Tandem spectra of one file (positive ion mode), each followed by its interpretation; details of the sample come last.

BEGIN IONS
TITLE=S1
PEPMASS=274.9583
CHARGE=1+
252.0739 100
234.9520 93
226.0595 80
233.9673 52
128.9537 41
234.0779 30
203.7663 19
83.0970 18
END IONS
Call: Reads as inorganic or metal-containing ion. A better scan would help confirm this. Estimated probability 0.78. Retention time: 13.9 min. Energy setting: 35.

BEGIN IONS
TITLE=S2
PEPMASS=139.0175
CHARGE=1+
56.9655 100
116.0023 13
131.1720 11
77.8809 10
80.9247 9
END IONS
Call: Reads as inorganic or metal-containing ion. Estimated probability 0.65. Retention time: 14.0 min. Energy setting: 40.

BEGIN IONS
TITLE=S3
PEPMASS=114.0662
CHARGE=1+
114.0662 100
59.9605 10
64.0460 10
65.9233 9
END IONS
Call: Best ion formula, uncertain: C4H8N3O+. A better scan would help confirm this. Retention time: 14.0 min. Energy setting: 35.

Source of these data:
Organism: Mus musculus
Acquired on: Thermo Q Exactive Orbitrap
This injection: time: embryonic day 12; genotype: wild type dam; health: normal pregnancy (euglycemic); material: fetal brain; treatment: 13C-glucose infusion of dam for 3 hours
Project: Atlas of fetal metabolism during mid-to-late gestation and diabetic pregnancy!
